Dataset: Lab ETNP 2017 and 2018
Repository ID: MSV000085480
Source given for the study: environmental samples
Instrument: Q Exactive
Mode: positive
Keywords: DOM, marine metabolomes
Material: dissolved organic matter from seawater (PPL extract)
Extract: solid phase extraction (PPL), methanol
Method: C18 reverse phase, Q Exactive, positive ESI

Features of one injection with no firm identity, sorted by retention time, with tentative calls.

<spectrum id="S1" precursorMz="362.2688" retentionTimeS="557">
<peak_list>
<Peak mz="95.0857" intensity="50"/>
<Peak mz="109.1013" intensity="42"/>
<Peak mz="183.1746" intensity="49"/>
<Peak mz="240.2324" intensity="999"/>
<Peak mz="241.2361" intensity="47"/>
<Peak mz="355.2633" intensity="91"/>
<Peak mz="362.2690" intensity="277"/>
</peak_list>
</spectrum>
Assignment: Formula candidates: C22H36NO3+ (score 0.75, explains 71%). If right, neutral C22H35NO3, [M+H]+. If C22H36NO3+: peaks explained: 240.2324 C15H30NO+, 183.1746 C12H23O+, 109.1013 C8H13+, 95.0857 C7H11+. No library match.

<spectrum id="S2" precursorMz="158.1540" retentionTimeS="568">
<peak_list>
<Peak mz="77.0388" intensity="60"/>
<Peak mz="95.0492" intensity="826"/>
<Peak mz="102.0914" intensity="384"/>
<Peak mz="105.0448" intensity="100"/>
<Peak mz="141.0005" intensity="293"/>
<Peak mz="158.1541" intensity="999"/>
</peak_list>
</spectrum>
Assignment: C9H20NO+; most likely C9H19NO as [M+H]+. No structure assigned.

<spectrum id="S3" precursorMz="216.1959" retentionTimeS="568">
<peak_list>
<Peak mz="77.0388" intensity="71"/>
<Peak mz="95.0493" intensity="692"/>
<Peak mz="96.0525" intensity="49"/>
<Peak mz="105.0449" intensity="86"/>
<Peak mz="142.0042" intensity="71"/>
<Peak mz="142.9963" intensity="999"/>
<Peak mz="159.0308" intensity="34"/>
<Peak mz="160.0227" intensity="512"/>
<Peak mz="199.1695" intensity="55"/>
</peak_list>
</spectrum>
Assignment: Ion formula probably C12H26NO2+. Much of the strong signal is not assigned to this ion.

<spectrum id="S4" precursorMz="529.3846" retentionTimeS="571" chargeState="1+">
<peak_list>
<Peak mz="81.0701" intensity="141" ann="C6H9+"/>
<Peak mz="90.0551" intensity="999" ann="C3H8NO2+"/>
<Peak mz="95.0856" intensity="179" ann="C7H11+"/>
<Peak mz="109.1013" intensity="200" ann="C8H13+"/>
<Peak mz="233.1904" intensity="134" ann="C16H25O+"/>
<Peak mz="251.2008" intensity="214" ann="C16H27O2+"/>
<Peak mz="280.2274" intensity="189" ann="C17H30NO2+"/>
<Peak mz="308.2224" intensity="217" ann="C18H30NO3+"/>
<Peak mz="322.2381" intensity="150" ann="C19H32NO3+"/>
<Peak mz="340.2487" intensity="585" ann="C19H34NO4+ loss of C9H19NO3"/>
</peak_list>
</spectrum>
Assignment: Ion formula probably C28H53N2O7+. Confidence 0.79.

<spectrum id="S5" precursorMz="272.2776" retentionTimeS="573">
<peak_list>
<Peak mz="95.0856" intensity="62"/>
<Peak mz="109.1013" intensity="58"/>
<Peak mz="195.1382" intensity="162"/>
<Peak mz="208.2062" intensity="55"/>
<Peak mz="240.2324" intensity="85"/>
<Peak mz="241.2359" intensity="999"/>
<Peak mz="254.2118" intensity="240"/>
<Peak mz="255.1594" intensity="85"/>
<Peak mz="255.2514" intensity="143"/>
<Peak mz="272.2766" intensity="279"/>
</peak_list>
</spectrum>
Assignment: Mass differences fit NH3 to 255.2514, CH5N to 241.2359. No formula scored well. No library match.

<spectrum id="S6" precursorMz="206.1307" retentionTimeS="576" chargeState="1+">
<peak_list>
<Peak mz="83.0857" intensity="161" ann="C6H11+ loss of C4H10ClNO"/>
<Peak mz="93.0700" intensity="157" ann="C7H9+ loss of C3H12ClNO"/>
<Peak mz="95.0856" intensity="150" ann="C7H11+ loss of C3H10ClNO"/>
<Peak mz="97.0649" intensity="230" ann="C6H9O+ loss of C4H12ClN"/>
<Peak mz="100.0758" intensity="214" ann="C5H10NO+ loss of C5H11Cl"/>
<Peak mz="107.0856" intensity="194" ann="C8H11+ loss of C2H10ClNO"/>
<Peak mz="111.1169" intensity="200" ann="C8H15+ loss of C2H6ClNO"/>
<Peak mz="135.1169" intensity="440"/>
<Peak mz="153.1276" intensity="298"/>
<Peak mz="206.1311" intensity="999" ann="C10H21ClNO+ (precursor)"/>
</peak_list>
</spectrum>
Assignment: Ion formula probably C10H21ClNO+. Confidence 0.80.

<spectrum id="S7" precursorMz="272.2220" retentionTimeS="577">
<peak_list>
<Peak mz="95.0856" intensity="141" ann="C7H11+ loss of C8H19NO3"/>
<Peak mz="109.1013" intensity="124" ann="C8H13+ loss of C7H17NO3"/>
<Peak mz="152.1435" intensity="81" ann="C10H18N+ loss of C5H12O3"/>
<Peak mz="191.1795" intensity="89" ann="C14H23+ loss of CH7NO3"/>
<Peak mz="195.1381" intensity="103" ann="C12H19O2+ loss of C3H11NO"/>
<Peak mz="208.2062" intensity="215" ann="C14H26N+ loss of CH2O2 + H2O"/>
<Peak mz="240.2324" intensity="91"/>
<Peak mz="241.2358" intensity="999"/>
<Peak mz="254.2117" intensity="907" ann="C15H28NO2+ loss of H2O"/>
<Peak mz="255.2513" intensity="136"/>
</peak_list>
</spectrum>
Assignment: C15H30NO3+; most likely C15H29NO3 as [M+H]+. No structure assigned. Confidence 0.85.

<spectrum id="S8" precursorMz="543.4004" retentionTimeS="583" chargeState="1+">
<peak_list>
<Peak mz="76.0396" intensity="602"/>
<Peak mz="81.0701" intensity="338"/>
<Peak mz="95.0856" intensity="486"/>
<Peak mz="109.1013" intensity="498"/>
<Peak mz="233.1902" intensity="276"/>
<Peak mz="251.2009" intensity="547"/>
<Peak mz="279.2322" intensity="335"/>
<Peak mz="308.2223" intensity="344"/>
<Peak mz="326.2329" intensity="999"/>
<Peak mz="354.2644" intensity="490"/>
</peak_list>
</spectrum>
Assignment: Formula candidates: C29H55N2O7+ (score 0.64, explains 100%). If C29H55N2O7+: main product ions: 354.2644 C20H36NO4+, 326.2329 C18H32NO4+, 308.2223 C18H30NO3+, 279.2322 C18H31O2+, 251.2009 C16H27O2+, 233.1902 C16H25O+, 109.1013 C8H13+, 95.0856 C7H11+, 81.0701 C6H9+, 76.0396 C2H6NO2+. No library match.

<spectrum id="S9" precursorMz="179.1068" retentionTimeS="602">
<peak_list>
<Peak mz="95.0492" intensity="15" ann="C6H7O+ loss of C5H8O"/>
<Peak mz="95.0857" intensity="14" ann="C7H11+ loss of C4H4O2"/>
<Peak mz="105.0336" intensity="14" ann="C7H5O+ loss of C4H10O"/>
<Peak mz="105.0700" intensity="33" ann="C8H9+ loss of C3H6O2"/>
<Peak mz="133.0649" intensity="42" ann="C9H9O+ loss of C2H6O"/>
<Peak mz="150.0269" intensity="24"/>
<Peak mz="151.0285" intensity="101"/>
<Peak mz="151.0755" intensity="290" ann="C9H11O2+ loss of C2H4"/>
<Peak mz="161.0963" intensity="14" ann="C11H13O+ loss of H2O"/>
<Peak mz="179.1068" intensity="999" ann="C11H15O2+ (precursor)"/>
</peak_list>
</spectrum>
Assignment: C11H15O2+; most likely C11H14O2 as [M+H]+. No structure assigned. Confidence 0.82.

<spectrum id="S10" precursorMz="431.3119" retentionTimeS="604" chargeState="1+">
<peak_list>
<Peak mz="254.2482" intensity="400" ann="C16H32NO+ loss of C6H11NO5"/>
<Peak mz="298.2744" intensity="999" ann="C18H36NO2+ loss of C4H7NO4"/>
<Peak mz="312.2536" intensity="209" ann="C18H34NO3+ loss of C4H9NO3"/>
</peak_list>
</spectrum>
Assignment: Tentatively CCCCCCCCCCCCCC(=O)N(CCO)CCN(CC(=O)O)CC(=O)O or a related isomer (C22H42N2O6, [M+H]+). Confidence 0.52.
Candidates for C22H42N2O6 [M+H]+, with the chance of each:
  39% CCCCCCCCCCCCCC(=O)N(CCO)CCN(CC(=O)O)CC(=O)O
  61% something else

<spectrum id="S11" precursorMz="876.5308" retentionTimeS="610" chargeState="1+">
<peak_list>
<Peak mz="87.0442" intensity="257" ann="C4H7O2+"/>
<Peak mz="89.0598" intensity="999" ann="C4H9O2+"/>
<Peak mz="105.0700" intensity="988" ann="C8H9+"/>
<Peak mz="121.0649" intensity="761" ann="C8H9O+"/>
<Peak mz="131.0706" intensity="76" ann="C6H11O3+"/>
<Peak mz="131.0856" intensity="130" ann="C10H11+"/>
<Peak mz="133.0860" intensity="597" ann="C6H13O3+"/>
<Peak mz="147.0805" intensity="166" ann="C10H11O+"/>
<Peak mz="177.1122" intensity="130" ann="C8H17O4+"/>
<Peak mz="269.1540" intensity="146" ann="C18H21O2+"/>
</peak_list>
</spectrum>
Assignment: C44H78NO16+; most likely C44H74O16 as [M+NH4]+. No structure assigned. Confidence 0.75.

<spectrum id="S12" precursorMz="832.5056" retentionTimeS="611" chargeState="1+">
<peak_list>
<Peak mz="87.0442" intensity="250" ann="C4H7O2+"/>
<Peak mz="89.0598" intensity="999" ann="C4H9O2+"/>
<Peak mz="105.0700" intensity="955" ann="C8H9+"/>
<Peak mz="121.0649" intensity="764" ann="C8H9O+"/>
<Peak mz="131.0706" intensity="77" ann="C6H11O3+"/>
<Peak mz="131.0856" intensity="128" ann="C10H11+"/>
<Peak mz="133.0860" intensity="613" ann="C6H13O3+"/>
<Peak mz="147.0806" intensity="165" ann="C10H11O+"/>
<Peak mz="177.1123" intensity="129" ann="C8H17O4+"/>
<Peak mz="269.1537" intensity="141" ann="C18H21O2+"/>
</peak_list>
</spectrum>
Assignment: C42H74NO15+; most likely C42H70O15 as [M+NH4]+. No structure assigned. Confidence 0.83.

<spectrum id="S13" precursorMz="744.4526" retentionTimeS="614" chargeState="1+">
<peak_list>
<Peak mz="87.0442" intensity="190" ann="C4H7O2+"/>
<Peak mz="89.0598" intensity="999" ann="C4H9O2+"/>
<Peak mz="105.0700" intensity="912" ann="C8H9+"/>
<Peak mz="121.0648" intensity="855" ann="C8H9O+"/>
<Peak mz="131.0855" intensity="131" ann="C10H11+"/>
<Peak mz="133.0860" intensity="648" ann="C6H13O3+"/>
<Peak mz="147.0805" intensity="187" ann="C10H11O+"/>
<Peak mz="177.1123" intensity="144" ann="C8H17O4+"/>
<Peak mz="269.1538" intensity="174" ann="C18H21O2+"/>
<Peak mz="269.2670" intensity="149"/>
</peak_list>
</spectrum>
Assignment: C38H66NO13+; most likely C38H62O13 as [M+NH4]+. No structure assigned. Confidence 0.88.

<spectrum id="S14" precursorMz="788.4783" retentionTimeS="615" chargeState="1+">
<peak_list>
<Peak mz="87.0442" intensity="219" ann="C4H7O2+"/>
<Peak mz="89.0598" intensity="999" ann="C4H9O2+"/>
<Peak mz="105.0700" intensity="872" ann="C8H9+"/>
<Peak mz="121.0649" intensity="837" ann="C8H9O+"/>
<Peak mz="131.0856" intensity="123" ann="C10H11+"/>
<Peak mz="133.0860" intensity="612" ann="C6H13O3+"/>
<Peak mz="147.0805" intensity="181" ann="C10H11O+"/>
<Peak mz="149.0963" intensity="77" ann="C10H13O+"/>
<Peak mz="177.1123" intensity="142" ann="C8H17O4+"/>
<Peak mz="269.1537" intensity="144" ann="C18H21O2+"/>
</peak_list>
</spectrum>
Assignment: C40H70NO14+; most likely C40H66O14 as [M+NH4]+. No structure assigned. Confidence 0.80.

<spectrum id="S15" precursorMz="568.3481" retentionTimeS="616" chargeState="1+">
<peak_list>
<Peak mz="87.0442" intensity="113" ann="C4H7O2+"/>
<Peak mz="89.0598" intensity="931" ann="C4H9O2+"/>
<Peak mz="105.0700" intensity="999" ann="C8H9+"/>
<Peak mz="121.0649" intensity="993" ann="C8H9O+"/>
<Peak mz="131.0856" intensity="113" ann="C10H11+"/>
<Peak mz="133.0860" intensity="612" ann="C6H13O3+"/>
<Peak mz="147.0805" intensity="167" ann="C10H11O+"/>
<Peak mz="165.0911" intensity="191" ann="C10H13O2+"/>
<Peak mz="177.1123" intensity="160" ann="C8H17O4+"/>
<Peak mz="269.1538" intensity="206" ann="C18H21O2+"/>
</peak_list>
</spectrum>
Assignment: C30H50NO9+; most likely C30H46O9 as [M+NH4]+. No structure assigned. Confidence 0.89.
Candidates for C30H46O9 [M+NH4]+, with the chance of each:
  10% CC(c1ccccc1)c1ccc(OCCOCCOCCOCCOCCOCCOCCOCCO)cc1 (in silico)
  90% something else

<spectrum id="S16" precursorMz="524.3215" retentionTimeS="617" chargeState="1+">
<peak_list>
<Peak mz="89.0598" intensity="891"/>
<Peak mz="105.0700" intensity="947" ann="C8H9+"/>
<Peak mz="121.0649" intensity="999" ann="C8H9O+"/>
<Peak mz="133.0860" intensity="572"/>
<Peak mz="147.0806" intensity="150" ann="C10H11O+"/>
<Peak mz="165.0912" intensity="237" ann="C10H13O2+"/>
<Peak mz="177.1123" intensity="136"/>
<Peak mz="209.1174" intensity="117" ann="C12H17O3+"/>
<Peak mz="269.1538" intensity="190" ann="C18H21O2+"/>
<Peak mz="403.2331" intensity="144" ann="C20H35O8+ loss of C8H11N"/>
</peak_list>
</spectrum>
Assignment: Ion formula probably C28H46NO8+. Confidence 0.57.

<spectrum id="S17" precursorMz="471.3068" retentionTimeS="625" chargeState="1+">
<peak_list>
<Peak mz="88.0395" intensity="57" ann="C3H6NO2+"/>
<Peak mz="88.0758" intensity="69" ann="C4H10NO+"/>
<Peak mz="125.0711" intensity="38" ann="C6H9N2O+"/>
<Peak mz="143.0816" intensity="35" ann="C6H11N2O2+"/>
<Peak mz="146.0450" intensity="55" ann="C5H8NO4+"/>
<Peak mz="184.0843" intensity="48"/>
<Peak mz="201.0870" intensity="47" ann="C8H13N2O4+"/>
<Peak mz="202.0950" intensity="300"/>
<Peak mz="261.1085" intensity="799" ann="C10H17N2O6+"/>
<Peak mz="471.3071" intensity="999" ann="C24H43N2O7+ (precursor)"/>
</peak_list>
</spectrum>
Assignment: Ion formula probably C24H43N2O7+. This ion alone may not settle the call. Confidence 0.65.

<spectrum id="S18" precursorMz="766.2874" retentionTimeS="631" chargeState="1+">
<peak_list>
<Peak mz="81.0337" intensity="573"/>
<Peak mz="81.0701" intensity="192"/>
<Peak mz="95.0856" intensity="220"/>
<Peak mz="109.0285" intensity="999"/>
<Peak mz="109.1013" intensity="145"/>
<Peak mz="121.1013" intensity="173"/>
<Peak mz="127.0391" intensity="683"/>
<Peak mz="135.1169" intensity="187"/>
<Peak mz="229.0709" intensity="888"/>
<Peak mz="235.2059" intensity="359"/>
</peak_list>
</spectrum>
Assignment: Fragments with one fitting formula: 135.1169 C10H15+, 127.0391 C6H7O3+, 121.1013 C9H13+, 109.1013 C8H13+, 109.0285 C6H5O2+, 95.0856 C7H11+, 81.0701 C6H9+, 81.0337 C5H5O+. No formula scored well. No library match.

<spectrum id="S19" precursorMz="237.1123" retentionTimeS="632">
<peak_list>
<Peak mz="95.0856" intensity="94" ann="C7H11+ loss of C6H6O4"/>
<Peak mz="121.1013" intensity="115" ann="C9H13+ loss of C4H4O4"/>
<Peak mz="135.1169" intensity="105" ann="C10H15+ loss of C3H2O4"/>
<Peak mz="149.0235" intensity="119" ann="C8H5O3+ loss of C5H12O"/>
<Peak mz="149.0963" intensity="999" ann="C10H13O+ loss of C3H4O3"/>
<Peak mz="163.0391" intensity="256" ann="C9H7O3+ loss of C4H10O"/>
<Peak mz="163.1119" intensity="210" ann="C11H15O+ loss of C2H2O3"/>
<Peak mz="191.1067" intensity="241" ann="C12H15O2+ loss of CH2O2"/>
<Peak mz="219.1745" intensity="97"/>
<Peak mz="237.1124" intensity="308" ann="C13H17O4+ (precursor)"/>
</peak_list>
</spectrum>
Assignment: C13H17O4+; most likely C13H16O4 as [M+H]+. No structure assigned. Confidence 0.85.

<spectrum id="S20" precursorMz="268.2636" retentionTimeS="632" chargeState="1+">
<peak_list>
<Peak mz="95.0856" intensity="62" ann="C7H11+ loss of C10H23NO"/>
<Peak mz="100.1122" intensity="210" ann="C6H14N+ loss of C11H20O"/>
<Peak mz="109.1013" intensity="138" ann="C8H13+ loss of C9H21NO"/>
<Peak mz="133.1013" intensity="127" ann="C10H13+ loss of C7H21NO"/>
<Peak mz="144.1385" intensity="75" ann="C8H18NO+ loss of C9H16"/>
<Peak mz="145.1420" intensity="69"/>
<Peak mz="169.1225" intensity="155"/>
<Peak mz="180.1467" intensity="63"/>
<Peak mz="227.2202" intensity="356"/>
<Peak mz="268.2636" intensity="999" ann="C17H34NO+ (precursor)"/>
</peak_list>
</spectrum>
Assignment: Ion formula probably C17H34NO+. This ion alone may not settle the call. Confidence 0.59.

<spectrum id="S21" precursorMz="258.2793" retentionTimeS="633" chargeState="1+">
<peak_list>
<Peak mz="76.0396" intensity="550"/>
<Peak mz="76.0760" intensity="387" ann="C3H10NO+ loss of C13H26"/>
<Peak mz="81.0701" intensity="51" ann="C6H9+ loss of C10H27NO"/>
<Peak mz="85.1013" intensity="188" ann="C6H13+ loss of C10H23NO"/>
<Peak mz="95.0856" intensity="149" ann="C7H11+ loss of C9H25NO"/>
<Peak mz="109.1013" intensity="104" ann="C8H13+ loss of C8H23NO"/>
<Peak mz="183.1745" intensity="84"/>
<Peak mz="240.2323" intensity="56"/>
<Peak mz="241.2165" intensity="52"/>
<Peak mz="258.2794" intensity="999" ann="C16H36NO+ (precursor)"/>
</peak_list>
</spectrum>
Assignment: Ion formula probably C16H36NO+. Confidence 0.85.

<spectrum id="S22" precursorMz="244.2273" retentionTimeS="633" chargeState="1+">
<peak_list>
<Peak mz="81.0701" intensity="139" ann="C6H9+ loss of C8H21NO2"/>
<Peak mz="83.0857" intensity="143" ann="C6H11+ loss of C8H19NO2"/>
<Peak mz="85.1014" intensity="234" ann="C6H13+ loss of C8H17NO2"/>
<Peak mz="95.0856" intensity="397" ann="C7H11+ loss of C7H19NO2"/>
<Peak mz="109.1013" intensity="275" ann="C8H13+ loss of C6H17NO2"/>
<Peak mz="162.0914" intensity="228"/>
<Peak mz="183.1746" intensity="121" ann="C12H23O+ loss of C2H7NO"/>
<Peak mz="226.2168" intensity="303" ann="C14H28NO+ loss of H2O"/>
<Peak mz="227.2009" intensity="999" ann="C14H27O2+ loss of NH3"/>
<Peak mz="244.2274" intensity="719" ann="C14H30NO2+ (precursor)"/>
</peak_list>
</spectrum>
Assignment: Tentatively N-lauroylethanolamine, CCCCCCCCCCCC(=O)NCCO or a related isomer (C14H29NO2, [M+H]+). Class: Organonitrogen compounds. Confidence 0.51.
Candidates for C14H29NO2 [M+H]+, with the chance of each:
  51% N-lauroylethanolamine, CCCCCCCCCCCC(=O)NCCO
  11% N-(3-hydroxypropyl)undecanamide, CCCCCCCCCCC(=O)NCCCO
  5% 2-aminoethyl dodecanoate, CCCCCCCCCCCC(=O)OCCN
  33% something else

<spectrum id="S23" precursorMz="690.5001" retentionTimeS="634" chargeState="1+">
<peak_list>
<Peak mz="85.1013" intensity="186" ann="C6H13+"/>
<Peak mz="87.0442" intensity="106" ann="C4H7O2+"/>
<Peak mz="89.0598" intensity="999" ann="C4H9O2+"/>
<Peak mz="117.0910" intensity="98" ann="C6H13O2+"/>
<Peak mz="127.1482" intensity="37"/>
<Peak mz="133.0860" intensity="488" ann="C6H13O3+"/>
<Peak mz="171.1745" intensity="40" ann="C11H23O+"/>
<Peak mz="177.1123" intensity="146" ann="C8H17O4+"/>
<Peak mz="215.2006" intensity="60" ann="C13H27O2+"/>
<Peak mz="355.1529" intensity="35"/>
</peak_list>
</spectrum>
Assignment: [M+NH4]+ of C33H68O13; best candidate, uncertain: CCCCCCCCCOCCOCCOCCOCCOCCOCCOCCOCCOCCOCCOCCOCCO. Confidence 0.52.
Candidates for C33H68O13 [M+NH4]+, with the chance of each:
  52% CCCCCCCCCOCCOCCOCCOCCOCCOCCOCCOCCOCCOCCOCCOCCO
  48% something else

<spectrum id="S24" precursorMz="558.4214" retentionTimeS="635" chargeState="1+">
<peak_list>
<Peak mz="85.1014" intensity="203" ann="C6H13+"/>
<Peak mz="87.0442" intensity="60" ann="C4H7O2+"/>
<Peak mz="89.0598" intensity="999" ann="C4H9O2+"/>
<Peak mz="117.0911" intensity="75" ann="C6H13O2+"/>
<Peak mz="133.0860" intensity="501" ann="C6H13O3+"/>
<Peak mz="171.1745" intensity="41" ann="C11H23O+"/>
<Peak mz="177.1123" intensity="158" ann="C8H17O4+"/>
<Peak mz="215.2009" intensity="74" ann="C13H27O2+"/>
<Peak mz="259.2272" intensity="46" ann="C15H31O3+"/>
<Peak mz="541.3950" intensity="48" ann="C27H57O10+ loss of NH3"/>
</peak_list>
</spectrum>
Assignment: [M+NH4]+ of C27H56O10; best candidate, uncertain: CCCCCCCCCOCCOCCOCCOCCOCCOCCOCCOCCOCCO. Confidence 0.70.
Candidates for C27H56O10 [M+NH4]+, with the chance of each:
  70% CCCCCCCCCOCCOCCOCCOCCOCCOCCOCCOCCOCCO
  30% something else

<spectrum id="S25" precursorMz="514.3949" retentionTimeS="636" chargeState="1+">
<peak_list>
<Peak mz="85.1013" intensity="207" ann="C6H13+"/>
<Peak mz="87.0442" intensity="45" ann="C4H7O2+"/>
<Peak mz="89.0598" intensity="999" ann="C4H9O2+"/>
<Peak mz="117.0911" intensity="62" ann="C6H13O2+"/>
<Peak mz="133.0860" intensity="497" ann="C6H13O3+"/>
<Peak mz="171.1745" intensity="41" ann="C11H23O+"/>
<Peak mz="177.1123" intensity="153" ann="C8H17O4+"/>
<Peak mz="215.2008" intensity="80" ann="C13H27O2+"/>
<Peak mz="259.2269" intensity="44" ann="C15H31O3+"/>
<Peak mz="497.3689" intensity="73" ann="C25H53O9+ loss of NH3"/>
</peak_list>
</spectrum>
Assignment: [M+NH4]+ of C25H52O9; best candidate, uncertain: CCCCCCCCCOCCOCCOCCOCCOCCOCCOCCOCCO. Class: Organooxygen compounds. Confidence 0.65.
Candidates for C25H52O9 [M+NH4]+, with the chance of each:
  65% CCCCCCCCCOCCOCCOCCOCCOCCOCCOCCOCCO
  35% something else

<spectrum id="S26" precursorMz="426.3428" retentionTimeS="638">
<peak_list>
<Peak mz="85.1013" intensity="200" ann="C6H13+"/>
<Peak mz="89.0598" intensity="999" ann="C4H9O2+"/>
<Peak mz="117.0910" intensity="34"/>
<Peak mz="133.0860" intensity="459" ann="C6H13O3+"/>
<Peak mz="171.1744" intensity="38"/>
<Peak mz="177.1122" intensity="151" ann="C8H17O4+"/>
<Peak mz="215.2008" intensity="86" ann="C13H27O2+"/>
<Peak mz="259.2271" intensity="33"/>
<Peak mz="283.1753" intensity="107" ann="C12H27O7+ loss of C9H21N"/>
<Peak mz="409.3163" intensity="151" ann="C21H45O7+ loss of NH3"/>
</peak_list>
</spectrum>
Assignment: [M+NH4]+ of C21H44O7; best candidate, uncertain: CCCCCCCCCOCCOCCOCCOCCOCCOCCO. Confidence 0.66.
Candidates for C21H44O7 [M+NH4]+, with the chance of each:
  66% CCCCCCCCCOCCOCCOCCOCCOCCOCCO
  34% something else

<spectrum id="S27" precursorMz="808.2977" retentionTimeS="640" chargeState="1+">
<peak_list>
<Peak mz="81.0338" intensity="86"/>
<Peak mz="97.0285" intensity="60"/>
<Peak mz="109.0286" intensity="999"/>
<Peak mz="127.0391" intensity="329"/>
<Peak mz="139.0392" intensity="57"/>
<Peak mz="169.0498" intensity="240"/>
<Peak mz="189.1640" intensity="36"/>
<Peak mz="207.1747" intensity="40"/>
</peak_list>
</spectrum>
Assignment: Fragments with one fitting formula: 169.0498 C8H9O4+, 139.0392 C7H7O3+, 127.0391 C6H7O3+, 109.0286 C6H5O2+, 97.0285 C5H5O2+, 81.0338 C5H5O+. No formula scored well. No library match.

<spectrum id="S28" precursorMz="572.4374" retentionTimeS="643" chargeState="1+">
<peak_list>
<Peak mz="83.0858" intensity="94" ann="C6H11+"/>
<Peak mz="85.1014" intensity="417" ann="C6H13+"/>
<Peak mz="87.0442" intensity="63" ann="C4H7O2+"/>
<Peak mz="89.0599" intensity="999" ann="C4H9O2+"/>
<Peak mz="117.0912" intensity="91" ann="C6H13O2+"/>
<Peak mz="133.0861" intensity="641" ann="C6H13O3+"/>
<Peak mz="141.1640" intensity="55" ann="C10H21+"/>
<Peak mz="177.1124" intensity="204" ann="C8H17O4+"/>
<Peak mz="229.2170" intensity="48" ann="C14H29O2+"/>
<Peak mz="555.4111" intensity="75" ann="C28H59O10+ loss of NH3"/>
</peak_list>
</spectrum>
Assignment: Tentatively CCCCCCCCCCOCCOCCOCCOCCOCCOCCOCCOCCOCCO or a related isomer (C28H58O10, [M+NH4]+). Confidence 0.56.
Candidates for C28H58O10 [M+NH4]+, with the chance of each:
  56% CCCCCCCCCCOCCOCCOCCOCCOCCOCCOCCOCCOCCO
  3% CC(C)CCCCCCCOCCOCCOCCOCCOCCOCCOCCOCCOCCO
  41% something else

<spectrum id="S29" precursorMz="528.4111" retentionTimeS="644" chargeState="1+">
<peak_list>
<Peak mz="83.0858" intensity="97" ann="C6H11+"/>
<Peak mz="85.1014" intensity="443" ann="C6H13+"/>
<Peak mz="87.0443" intensity="53" ann="C4H7O2+"/>
<Peak mz="89.0599" intensity="999" ann="C4H9O2+"/>
<Peak mz="117.0911" intensity="62" ann="C6H13O2+"/>
<Peak mz="133.0861" intensity="686" ann="C6H13O3+"/>
<Peak mz="141.1640" intensity="54" ann="C10H21+"/>
<Peak mz="177.1124" intensity="191" ann="C8H17O4+"/>
<Peak mz="371.2282" intensity="64" ann="C16H35O9+ loss of C10H23N"/>
<Peak mz="511.3849" intensity="106" ann="C26H55O9+ loss of NH3"/>
</peak_list>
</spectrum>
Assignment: Tentatively CCCCCCCCCCOCCOCCOCCOCCOCCOCCOCCOCCO or a related isomer (C26H54O9, [M+NH4]+). Class: Organooxygen compounds. Confidence 0.70.
Candidates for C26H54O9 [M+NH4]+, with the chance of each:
  70% CCCCCCCCCCOCCOCCOCCOCCOCCOCCOCCOCCO
  30% something else

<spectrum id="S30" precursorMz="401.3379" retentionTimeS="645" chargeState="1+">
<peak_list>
<Peak mz="282.2796" intensity="999" ann="C18H36NO+ loss of C4H9NO3"/>
<Peak mz="296.2952" intensity="138" ann="C19H38NO+ loss of C3H7NO3"/>
<Peak mz="297.2986" intensity="271"/>
<Peak mz="298.3017" intensity="622"/>
<Peak mz="401.3380" intensity="66" ann="C22H45N2O4+ (precursor)"/>
</peak_list>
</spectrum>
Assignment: Ion formula probably C22H45N2O4+. Confidence 0.66.
Candidates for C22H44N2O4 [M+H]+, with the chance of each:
  45% CCCCCCCCCCCCCCCC(=O)NCCN(CCO)CC(=O)O
  55% something else

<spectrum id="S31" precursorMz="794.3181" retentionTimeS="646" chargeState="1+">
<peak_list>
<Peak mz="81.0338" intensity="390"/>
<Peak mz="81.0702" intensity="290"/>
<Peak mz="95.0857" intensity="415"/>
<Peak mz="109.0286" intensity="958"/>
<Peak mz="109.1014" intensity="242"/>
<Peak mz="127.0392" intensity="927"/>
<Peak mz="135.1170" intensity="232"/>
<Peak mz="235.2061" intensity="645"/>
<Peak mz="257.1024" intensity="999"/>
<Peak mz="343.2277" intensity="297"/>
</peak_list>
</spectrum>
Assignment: Fragments with one fitting formula: 135.1170 C10H15+, 127.0392 C6H7O3+, 109.1014 C8H13+, 109.0286 C6H5O2+, 95.0857 C7H11+, 81.0702 C6H9+, 81.0338 C5H5O+. No formula scored well. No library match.

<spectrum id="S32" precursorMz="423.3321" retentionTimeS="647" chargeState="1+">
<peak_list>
<Peak mz="83.0858" intensity="95" ann="C6H11+"/>
<Peak mz="85.1014" intensity="422" ann="C6H13+"/>
<Peak mz="89.0599" intensity="999" ann="C4H9O2+"/>
<Peak mz="99.1169" intensity="35"/>
<Peak mz="107.0705" intensity="37"/>
<Peak mz="117.0912" intensity="34"/>
<Peak mz="133.0861" intensity="473" ann="C6H13O3+"/>
<Peak mz="177.1124" intensity="97" ann="C8H17O4+"/>
<Peak mz="283.1749" intensity="50" ann="C12H27O7+ loss of C10H20"/>
<Peak mz="320.2954" intensity="43"/>
</peak_list>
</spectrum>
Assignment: Tentatively CCCCCCCCCCOCCOCCOCCOCCOCCOCCO or a related isomer (C22H46O7, [M+H]+). Class: Organooxygen compounds. Confidence 0.62.
Candidates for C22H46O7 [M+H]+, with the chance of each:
  62% CCCCCCCCCCOCCOCCOCCOCCOCCOCCO
  5% CCCCCC(CCC)COCCOCCOCCOCCOCCOCCO
  33% something else

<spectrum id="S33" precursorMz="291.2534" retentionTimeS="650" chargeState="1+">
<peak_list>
<Peak mz="83.0857" intensity="38"/>
<Peak mz="85.1014" intensity="468" ann="C6H13+"/>
<Peak mz="89.0599" intensity="831"/>
<Peak mz="107.0704" intensity="55" ann="C4H11O3+ loss of C12H24O"/>
<Peak mz="133.0860" intensity="167"/>
<Peak mz="151.0967" intensity="324" ann="C6H15O4+ loss of C10H20"/>
<Peak mz="233.1540" intensity="39"/>
<Peak mz="249.1853" intensity="999"/>
</peak_list>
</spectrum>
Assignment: C16H35O4+; most likely C16H34O4 as [M+H]+. No structure assigned. Class: Organooxygen compounds. Confidence 0.94.
Candidates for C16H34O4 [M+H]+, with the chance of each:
  30% 2-[2-(2-decoxyethoxy)ethoxy]ethanol, CCCCCCCCCCOCCOCCOCCO
  16% 2-[2-[2-(8-methylnonoxy)ethoxy]ethoxy]ethanol, CC(C)CCCCCCCOCCOCCOCCO
  6% 2-[2-[2-(7-methylnonoxy)ethoxy]ethoxy]ethanol, CCC(C)CCCCCCOCCOCCOCCO
  6% 2-[2-[2-(3-methylnonoxy)ethoxy]ethoxy]ethanol, CCCCCCC(C)CCOCCOCCOCCO
  42% something else

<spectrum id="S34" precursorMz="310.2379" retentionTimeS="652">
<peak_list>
<Peak mz="85.0286" intensity="568" ann="C4H5O2+"/>
<Peak mz="115.0391" intensity="999" ann="C5H7O3+ loss of C13H25N"/>
<Peak mz="116.0424" intensity="383"/>
<Peak mz="126.0914" intensity="299" ann="C7H12NO+ loss of C11H20O2"/>
<Peak mz="176.1153" intensity="256"/>
<Peak mz="208.1698" intensity="255" ann="C13H22NO+ loss of C5H10O2"/>
<Peak mz="211.1331" intensity="691" ann="C12H19O3+ loss of C6H13N"/>
<Peak mz="221.1175" intensity="268"/>
<Peak mz="222.1210" intensity="681"/>
<Peak mz="226.1804" intensity="520" ann="C13H24NO2+ loss of C5H8O"/>
</peak_list>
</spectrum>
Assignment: C18H32NO3+; most likely C18H31NO3 as [M+H]+. No structure assigned. Confidence 0.90.
